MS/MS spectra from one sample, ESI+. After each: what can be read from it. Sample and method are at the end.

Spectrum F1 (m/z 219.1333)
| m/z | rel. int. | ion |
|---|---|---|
| 55.0533 | 9 | C4H7+ |
| 60.0440 | 100 | C2H6NO+ |
| 64.9698 | 6 |  |
| 69.0685 | 19 |  |
| 71.0681 | 8 |  |
| 72.0800 | 16 | C4H10N+ |
| 73.0836 | 6 |  |
| 76.0100 | 9 |  |
| 77.0381 | 9 | C6H5+ |
| 84.0801 | 8 | C5H10N+ |
| 86.0063 | 6 |  |
| 86.0961 | 66 | C5H12N+ |
| 87.0984 | 8 |  |
| 93.0683 | 7 |  |
| 95.0570 | 7 |  |
| 96.0430 | 9 |  |
| 130.0506 | 9 | C5H8NO3+ (C4H11NO lost) |
| 130.0645 | 6 | C9H8N+ (H11NO4 lost) |
| 132.1019 | 15 | C6H14NO2+ (C3H5NO2 lost) |
| 155.0484 | 7 |  |
| 173.1294 | 9 | C8H17N2O2+ (CH2O2 lost) |
| 195.1207 | 6 |  |
-> Ion C9H19N2O4+, likely [M+H]+ of C9H18N2O4; structure open. Class: Carboxylic acids and derivatives. RT = 3.4 min.
Chance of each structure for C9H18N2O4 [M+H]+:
- 0.20 Serylleucine, CC(C)CC(NC(=O)C(N)CO)C(=O)O
- 0.09 Ser-Ile, CCC(C)C(NC(=O)C(N)CO)C(=O)O
- 0.03 isoleucylserine, CCC(C)C(N)C(=O)NC(CO)C(=O)O
- 0.68 something else

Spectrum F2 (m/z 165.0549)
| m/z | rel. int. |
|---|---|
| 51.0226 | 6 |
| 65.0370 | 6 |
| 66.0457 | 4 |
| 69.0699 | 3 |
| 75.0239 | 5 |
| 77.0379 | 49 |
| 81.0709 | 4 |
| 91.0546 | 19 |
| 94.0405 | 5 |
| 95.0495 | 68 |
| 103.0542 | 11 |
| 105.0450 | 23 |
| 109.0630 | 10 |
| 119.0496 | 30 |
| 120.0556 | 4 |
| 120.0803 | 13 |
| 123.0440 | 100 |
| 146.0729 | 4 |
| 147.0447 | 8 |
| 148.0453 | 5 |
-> Mass differences fit C2H2O to 123.0440, CH2O2 to 119.0496, C2H2O3 to 91.0546. Small ions: 123.0440 C7H7O2+, 105.0450 C6H5N2+, 103.0542 C8H7+, 95.0495 C6H7O+, 91.0546 C7H7+, 51.0226 C4H3+. Formula: undetermined. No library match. RT = 2.0 min

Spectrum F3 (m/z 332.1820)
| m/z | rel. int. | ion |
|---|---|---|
| 70.0645 | 12 | C4H8N+ |
| 86.0963 | 89 | C5H12N+ |
| 87.1000 | 4 |  |
| 90.0549 | 4 | C3H8NO2+ |
| 132.1021 | 100 | C6H14NO2+ |
| 133.1057 | 4 |  |
| 155.0816 | 4 |  |
| 183.0767 | 4 |  |
| 201.0863 | 3 |  |
-> Tentatively Ala-Glu-Ile, CCC(C)C(NC(=O)C(CCC(=O)O)NC(=O)C(C)N)C(=O)O or a related isomer (C14H25N3O6, [M+H]+). RT = 1.7 min.
Chance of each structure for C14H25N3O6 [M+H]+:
- 0.06 Glu-Ala-Ile, CCC(C)C(NC(=O)C(C)NC(=O)C(N)CCC(=O)O)C(=O)O
- 0.05 Ala-Glu-Ile, CCC(C)C(NC(=O)C(CCC(=O)O)NC(=O)C(C)N)C(=O)O
- 0.89 something else

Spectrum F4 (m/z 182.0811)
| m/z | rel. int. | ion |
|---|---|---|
| 65.0381 | 12 | C5H5+ |
| 69.0686 | 6 |  |
| 70.0641 | 6 |  |
| 77.0383 | 4 |  |
| 86.0968 | 7 |  |
| 88.0199 | 5 |  |
| 91.0538 | 70 | C7H7+ (C2H5NO3 lost) |
| 92.0572 | 4 |  |
| 97.9697 | 8 |  |
| 107.0477 | 4 |  |
| 110.0717 | 13 |  |
| 119.0494 | 65 | C8H7O+ (CH5NO2 lost) |
| 120.0523 | 10 |  |
| 123.0452 | 12 |  |
| 136.0758 | 100 | C8H10NO+ (CH2O2 lost) |
| 137.0790 | 18 |  |
| 147.0457 | 5 |  |
| 182.0823 | 5 | C9H12NO3+ (precursor) |
-> [M+H]+ of C9H11NO3; probably Tyrosine, NC(Cc1ccc(O)cc1)C(=O)O or a near isomer. Class: Carboxylic acids and derivatives. RT = 3.2 min.
Chance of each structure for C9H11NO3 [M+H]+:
- 0.44 Tyrosine, NC(Cc1ccc(O)cc1)C(=O)O
- 0.56 something else

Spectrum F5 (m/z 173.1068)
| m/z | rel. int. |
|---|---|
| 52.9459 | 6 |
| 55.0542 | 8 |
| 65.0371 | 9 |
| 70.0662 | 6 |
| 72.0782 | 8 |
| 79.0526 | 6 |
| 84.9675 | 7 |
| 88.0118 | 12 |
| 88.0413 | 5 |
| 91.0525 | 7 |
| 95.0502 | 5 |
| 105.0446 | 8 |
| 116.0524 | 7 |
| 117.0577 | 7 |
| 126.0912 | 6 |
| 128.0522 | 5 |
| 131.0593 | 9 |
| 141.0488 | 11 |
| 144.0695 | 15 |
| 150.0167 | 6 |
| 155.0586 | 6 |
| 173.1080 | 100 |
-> Tentative composition C11H13N2+. This scan alone may not settle the call. RT = 3.0 min

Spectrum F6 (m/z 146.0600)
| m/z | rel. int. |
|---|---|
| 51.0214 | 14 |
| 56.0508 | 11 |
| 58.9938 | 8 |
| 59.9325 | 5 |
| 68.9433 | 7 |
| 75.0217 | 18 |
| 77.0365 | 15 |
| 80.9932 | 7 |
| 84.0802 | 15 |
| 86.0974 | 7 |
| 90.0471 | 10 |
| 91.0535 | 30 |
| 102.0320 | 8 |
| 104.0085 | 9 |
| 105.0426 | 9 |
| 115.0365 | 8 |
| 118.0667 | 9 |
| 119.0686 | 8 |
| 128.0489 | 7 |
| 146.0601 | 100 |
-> Composition C9H8NO+; not identified further. May be an in-source fragment. RT = 3.5 min

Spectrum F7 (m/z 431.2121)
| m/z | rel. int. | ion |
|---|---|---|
| 55.0533 | 8 | C4H7+ |
| 60.0438 | 8 | C2H6NO+ |
| 70.0648 | 97 | C4H8N+ |
| 72.0801 | 7 | C4H10N+ |
| 84.0427 | 8 |  |
| 86.0964 | 11 | C5H12N+ |
| 103.0533 | 8 | C8H7+ |
| 120.0807 | 69 | C8H10N+ |
| 121.0828 | 16 |  |
| 129.1035 | 11 |  |
| 143.1179 | 6 | C7H15N2O+ |
| 149.0606 | 8 | C9H9O2+ |
| 157.0980 | 10 | C7H13N2O2+ |
| 166.0860 | 100 | C9H12NO2+ |
| 169.1329 | 27 | C9H17N2O+ |
| 176.0160 | 6 |  |
| 185.0917 | 20 | C8H13N2O3+ |
| 204.0345 | 11 |  |
| 217.0833 | 8 |  |
| 267.1343 | 11 | C13H19N2O4+ |
| 332.1456 | 11 | C13H22N3O7+ (C5H9NO lost) |
| 431.2122 | 6 | C18H31N4O8+ (precursor) |
-> Ion C18H31N4O8+, likely [M+H]+ of C18H30N4O8; structure open. RT = 3.7 min.
Chance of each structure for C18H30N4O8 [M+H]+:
- 0.13 CC(C)C(N)C(=O)N1CCCC1C(=O)NC(CO)C(=O)NC(CCC(=O)O)C(=O)O (in silico)
- 0.87 something else

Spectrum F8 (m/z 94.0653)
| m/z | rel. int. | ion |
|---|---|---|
| 50.0189 | 8 |  |
| 53.0369 | 7 |  |
| 62.0228 | 10 |  |
| 67.0206 | 13 |  |
| 77.0056 | 5 |  |
| 77.0378 | 100 | C6H5+ (NH3 lost) |
| 77.9922 | 7 |  |
| 78.0444 | 7 |  |
| 94.0659 | 63 | C6H8N+ (precursor) |
-> Composition C6H8N+; not identified further. This scan alone may not settle the call. RT = 3.5 min

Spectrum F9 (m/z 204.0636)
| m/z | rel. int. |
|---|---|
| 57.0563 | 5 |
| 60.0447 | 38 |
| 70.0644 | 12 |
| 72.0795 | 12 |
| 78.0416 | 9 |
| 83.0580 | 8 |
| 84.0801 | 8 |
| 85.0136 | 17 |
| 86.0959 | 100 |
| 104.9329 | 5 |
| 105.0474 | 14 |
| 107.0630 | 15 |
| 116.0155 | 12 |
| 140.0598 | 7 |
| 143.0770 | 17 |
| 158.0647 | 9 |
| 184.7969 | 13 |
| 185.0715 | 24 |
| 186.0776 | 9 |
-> Small ions: 60.0447 C2H6NO+. Formula: undetermined. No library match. RT = 2.1 min

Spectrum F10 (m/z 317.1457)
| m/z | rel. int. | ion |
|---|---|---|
| 56.0482 | 13 |  |
| 60.0436 | 7 | C2H6NO+ |
| 70.0664 | 7 |  |
| 72.0801 | 19 | C4H10N+ |
| 84.0441 | 100 | C4H6NO+ |
| 86.0956 | 11 | C5H12N+ |
| 116.0704 | 11 | C5H10NO2+ |
| 118.0886 | 6 |  |
| 126.0574 | 8 |  |
| 129.0676 | 11 |  |
| 130.0500 | 25 | C5H8NO3+ |
| 132.1015 | 17 | C6H14NO2+ |
| 143.0823 | 15 | C6H11N2O2+ |
| 143.1169 | 14 |  |
| 146.0941 | 6 |  |
| 147.0765 | 39 | C5H11N2O3+ |
| 158.1160 | 5 |  |
| 171.0761 | 21 | C7H11N2O3+ |
| 171.1154 | 6 |  |
| 172.0798 | 6 |  |
| 189.1256 | 6 |  |
| 201.1236 | 5 | C9H17N2O3+ |
-> Tentative composition C12H21N4O6+. Class: Carboxylic acids and derivatives. RT = 1.8 min.
Chance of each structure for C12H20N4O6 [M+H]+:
- 0.19 CC(=O)NC(CCC(N)=O)C(=O)NC(CCC(N)=O)C(=O)O
- 0.81 something else

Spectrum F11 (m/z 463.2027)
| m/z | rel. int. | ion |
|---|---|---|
| 56.0488 | 29 | C3H6N+ |
| 70.0638 | 12 |  |
| 72.0801 | 100 | C4H10N+ |
| 74.0590 | 37 |  |
| 84.0465 | 12 |  |
| 84.0796 | 26 |  |
| 86.0967 | 20 | C5H12N+ |
| 88.0401 | 16 | C3H6NO2+ |
| 101.0691 | 14 |  |
| 102.0575 | 12 |  |
| 127.0867 | 16 | C6H11N2O+ |
| 129.1028 | 17 | C6H13N2O+ |
| 132.1012 | 14 | C6H14NO2+ |
| 148.0593 | 27 |  |
| 171.0783 | 18 | C10H9N3+• |
| 187.1084 | 43 | C8H15N2O3+ |
| 189.0878 | 16 | C7H13N2O4+ |
| 217.0823 | 62 | C8H13N2O5+ |
| 218.0821 | 12 | C12H12NO3+ |
| 247.1297 | 25 | C10H19N2O5+ |
| 252.0715 | 18 | C8H14NO8+ |
| 334.1608 | 12 | C13H24N3O7+ |
-> Ion C18H31N4O10+, likely [M+H]+ of C18H30N4O10; structure open. This scan alone may not settle the call. RT = 2.1 min

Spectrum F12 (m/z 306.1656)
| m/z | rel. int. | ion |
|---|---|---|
| 60.0432 | 48 |  |
| 60.0544 | 7 |  |
| 72.0812 | 19 | C4H10N+ |
| 86.0962 | 100 | C5H12N+ |
| 87.0984 | 7 |  |
| 96.0798 | 7 | C6H10N+ |
| 99.0832 | 11 |  |
| 120.0800 | 7 | C8H10N+ |
| 121.0142 | 13 | C3H5O5+ |
| 128.1081 | 16 |  |
| 130.0522 | 10 |  |
| 130.0639 | 6 |  |
| 144.1216 | 11 |  |
| 152.9983 | 9 |  |
| 158.0285 | 7 |  |
| 166.0885 | 7 |  |
| 172.0116 | 8 |  |
| 173.1279 | 72 | C8H17N2O2+ |
| 174.1325 | 6 |  |
| 201.1279 | 7 |  |
| 207.0855 | 9 | C8H15O6+ (C4H9N3 lost) |
| 219.1387 | 9 |  |
-> Ion C12H24N3O6+, likely [M+H]+ of C12H23N3O6; structure open. Class: Polypeptides. This scan alone may not settle the call. RT = 3.6 min.
Chance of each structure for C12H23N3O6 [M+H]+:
- 0.06 Ser-Leu-Ser, CC(C)CC(NC(=O)C(N)CO)C(=O)NC(CO)C(=O)O
- 0.06 Ser-Ile-Ser, CCC(C)C(NC(=O)C(N)CO)C(=O)NC(CO)C(=O)O
- 0.88 something else

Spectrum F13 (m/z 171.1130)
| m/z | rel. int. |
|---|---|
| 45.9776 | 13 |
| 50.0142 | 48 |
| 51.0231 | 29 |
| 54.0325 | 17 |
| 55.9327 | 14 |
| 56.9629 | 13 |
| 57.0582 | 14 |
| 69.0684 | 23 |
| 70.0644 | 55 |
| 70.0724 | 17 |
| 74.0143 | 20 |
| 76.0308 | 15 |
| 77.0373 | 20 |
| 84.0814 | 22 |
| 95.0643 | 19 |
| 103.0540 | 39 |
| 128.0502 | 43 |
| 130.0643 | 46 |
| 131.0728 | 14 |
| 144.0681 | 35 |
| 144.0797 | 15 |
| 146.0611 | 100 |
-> Tentative composition C8H15N2O2+. Some main peaks are unassigned, so the spectrum may be mixed. RT = 2.4 min

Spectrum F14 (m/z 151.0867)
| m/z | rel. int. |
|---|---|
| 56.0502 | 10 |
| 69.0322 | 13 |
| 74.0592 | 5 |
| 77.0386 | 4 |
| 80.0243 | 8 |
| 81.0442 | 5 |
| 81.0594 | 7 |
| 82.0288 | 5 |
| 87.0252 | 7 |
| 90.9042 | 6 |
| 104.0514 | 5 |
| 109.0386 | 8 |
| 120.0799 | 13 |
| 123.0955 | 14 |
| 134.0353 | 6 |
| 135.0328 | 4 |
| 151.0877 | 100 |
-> Composition C8H11N2O+; not identified further. This scan alone may not settle the call. RT = 2.0 min

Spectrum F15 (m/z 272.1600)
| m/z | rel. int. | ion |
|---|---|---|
| 56.0499 | 3 |  |
| 70.0644 | 52 | C4H8N+ |
| 71.0684 | 5 |  |
| 72.0801 | 33 | C4H10N+ |
| 86.0973 | 5 | C5H12N+ |
| 87.0997 | 5 |  |
| 98.0616 | 5 |  |
| 110.0722 | 12 | C5H8N3+ |
| 129.1054 | 4 |  |
| 130.0661 | 16 | C9H8N+ |
| 169.1350 | 6 |  |
| 173.0931 | 100 |  |
| 174.0969 | 10 |  |
| 194.1004 | 9 |  |
| 197.1285 | 8 | C10H17N2O2+ (C2H5NO2 lost) |
-> Ion C12H22N3O4+, likely [M+H]+ of C12H21N3O4; structure open. This scan alone may not settle the call. RT = 3.2 min.
Chance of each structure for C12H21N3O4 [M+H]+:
- 0.25 Val-Pro-Gly, CC(C)C(N)C(=O)N1CCCC1C(=O)NCC(=O)O
- 0.12 Vazabitide A, CC(C)C(N)C(=O)NC(C(=O)O)C1CC(O)C2CN21
- 0.03 CCCC(N)C(=O)N1CCCC1C(=O)NCC(=O)O (in silico)
- 0.60 something else

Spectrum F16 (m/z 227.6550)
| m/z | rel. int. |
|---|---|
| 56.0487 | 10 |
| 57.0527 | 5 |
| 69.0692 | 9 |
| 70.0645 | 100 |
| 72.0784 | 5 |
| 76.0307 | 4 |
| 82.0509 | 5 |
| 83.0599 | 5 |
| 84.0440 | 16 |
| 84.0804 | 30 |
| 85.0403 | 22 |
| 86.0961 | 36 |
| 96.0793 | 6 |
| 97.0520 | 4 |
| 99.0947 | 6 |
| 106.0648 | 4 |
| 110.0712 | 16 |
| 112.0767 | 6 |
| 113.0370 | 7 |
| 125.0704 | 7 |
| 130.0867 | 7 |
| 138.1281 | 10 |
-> Formula: undetermined. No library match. RT = 3.4 min

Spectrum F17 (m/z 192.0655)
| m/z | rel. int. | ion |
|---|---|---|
| 58.0288 | 4 |  |
| 84.0827 | 3 |  |
| 91.0528 | 7 |  |
| 94.0647 | 29 | C6H8N+ (C4H2O3 lost) |
| 99.0078 | 8 | C4H3O3+ (C6H7N lost) |
| 104.0489 | 9 | C7H6N+ (C3H4O3 lost) |
| 105.0323 | 3 |  |
| 118.0654 | 6 | C8H8N+ (C2H2O3 lost) |
| 120.0451 | 6 | C7H6NO+ (C3H4O2 lost) |
| 128.0508 | 8 |  |
| 132.0449 | 14 | C8H6NO+ (C2H4O2 lost) |
| 146.0603 | 100 | C9H8NO+ (CH2O2 lost) |
| 147.0330 | 3 |  |
| 147.0639 | 7 |  |
| 150.0546 | 13 | C8H8NO2+ (C2H2O lost) |
| 174.0542 | 16 | C10H8NO2+ (H2O lost) |
| 175.0574 | 4 |  |
| 192.0687 | 5 |  |
-> Ion C10H10NO3+, likely [M+H]+ of C10H9NO3; structure open. RT = 3.5 min

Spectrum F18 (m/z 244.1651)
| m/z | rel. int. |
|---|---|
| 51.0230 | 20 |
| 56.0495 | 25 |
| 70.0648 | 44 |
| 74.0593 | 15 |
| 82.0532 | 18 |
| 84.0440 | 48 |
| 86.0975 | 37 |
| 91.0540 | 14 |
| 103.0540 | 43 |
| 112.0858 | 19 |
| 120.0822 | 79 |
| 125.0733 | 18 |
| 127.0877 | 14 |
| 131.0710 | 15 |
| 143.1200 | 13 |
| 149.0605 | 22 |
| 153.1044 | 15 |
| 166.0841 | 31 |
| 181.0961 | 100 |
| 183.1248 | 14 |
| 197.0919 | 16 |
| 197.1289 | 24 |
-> Tentative composition C11H22N3O3+. This scan alone may not settle the call. RT = 4.3 min

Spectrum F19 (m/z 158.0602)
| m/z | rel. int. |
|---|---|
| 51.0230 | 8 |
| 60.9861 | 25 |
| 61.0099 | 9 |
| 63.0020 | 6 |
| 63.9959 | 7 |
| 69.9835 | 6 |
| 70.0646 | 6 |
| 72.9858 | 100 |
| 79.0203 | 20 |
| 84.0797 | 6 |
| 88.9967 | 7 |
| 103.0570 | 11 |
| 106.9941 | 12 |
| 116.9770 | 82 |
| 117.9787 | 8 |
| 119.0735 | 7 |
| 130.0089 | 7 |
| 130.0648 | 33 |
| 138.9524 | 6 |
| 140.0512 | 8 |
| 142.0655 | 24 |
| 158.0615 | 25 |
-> Tentative composition C10H8NO+. Another ion of the same compound would help confirm this. Some main peaks are unassigned, so the spectrum may be mixed. RT = 2.5 min

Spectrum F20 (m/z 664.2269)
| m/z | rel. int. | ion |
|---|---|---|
| 84.0441 | 100 | C4H6NO+ |
| 85.0267 | 8 |  |
| 85.0468 | 15 |  |
| 86.0945 | 11 |  |
| 102.0562 | 76 |  |
| 122.0640 | 9 |  |
| 129.0669 | 9 |  |
| 130.0510 | 26 |  |
| 148.0617 | 18 | C6H6N5+ |
| 167.0811 | 25 | C8H11N2O2+ |
| 168.0646 | 8 |  |
| 217.1207 | 11 | C12H15N3O+• |
| 223.0748 | 10 | C15H11O2+ |
| 231.0959 | 18 | C7H13N5O4+• |
| 241.0803 | 38 | C8H11N5O4+• |
| 259.0912 | 45 | C8H13N5O5+• |
| 277.1030 | 19 | C10H17N2O7+ |
| 337.0840 | 8 | C6H17N4O12+ |
| 370.1251 | 26 | C15H20N3O8+ |
| 388.1325 | 10 |  |
| 517.1801 | 9 |  |
| 546.3177 | 8 |  |
-> Ion C25H38N5O16+, likely [M+H]+ of C25H37N5O16; structure open. RT = 2.6 min.
Chance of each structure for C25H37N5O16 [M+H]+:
- 0.12 NC(CCC(=O)O)C(=O)NC(CCC(=O)O)C(=O)NC(CCC(=O)O)C(=O)NC(CCC(=O)O)C(=O)NC(CCC(=O)O)C(=O)O (in silico)
- 0.88 something else

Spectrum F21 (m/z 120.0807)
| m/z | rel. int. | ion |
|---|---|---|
| 51.0218 | 6 |  |
| 65.0382 | 4 | C5H5+ (C3H5N lost) |
| 77.0377 | 18 | C6H5+ (C2H5N lost) |
| 78.9842 | 9 |  |
| 91.0546 | 11 | C7H7+ (CH3N lost) |
| 93.0695 | 12 | C7H9+ (HCN lost) |
| 103.0542 | 78 | C8H7+ (NH3 lost) |
| 104.0572 | 4 |  |
| 105.0451 | 9 |  |
| 120.0811 | 100 | C8H10N+ (precursor) |
-> Composition C8H10N+; not identified further. This scan alone may not settle the call. RT = 4.0 min

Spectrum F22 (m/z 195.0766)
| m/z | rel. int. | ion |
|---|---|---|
| 55.0536 | 3 |  |
| 70.0645 | 13 | C4H8N+ |
| 76.0203 | 9 |  |
| 84.0798 | 7 |  |
| 91.0551 | 3 |  |
| 97.0753 | 3 |  |
| 105.0459 | 3 |  |
| 118.0847 | 3 |  |
| 120.0822 | 4 |  |
| 121.0660 | 10 |  |
| 125.0715 | 100 | C6H9N2O+ (C3H2O2 lost) |
| 126.0749 | 9 |  |
| 148.0767 | 34 |  |
| 149.0772 | 6 |  |
| 151.0611 | 5 |  |
| 153.0658 | 11 | C7H9N2O2+ (C2H2O lost) |
| 167.0798 | 4 |  |
| 170.0788 | 3 |  |
| 175.1148 | 3 |  |
| 179.0938 | 4 |  |
| 195.0755 | 16 | C9H11N2O3+ (precursor) |
-> Ion C9H11N2O3+, likely [M+H]+ of C9H10N2O3; structure open. This scan alone may not settle the call. RT = 2.7 min

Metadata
Species: Pseudomonas aeruginosa
Mass spectrometer: timsTOF Pro
Run details: material: bacterial cell pellet; time: grown to OD600 about 2; medium: LB medium; strain: isolate ESP083; extract: methanol; method: reversed-phase C18 LC-MS, ESI positive, timsTOF Pro
Data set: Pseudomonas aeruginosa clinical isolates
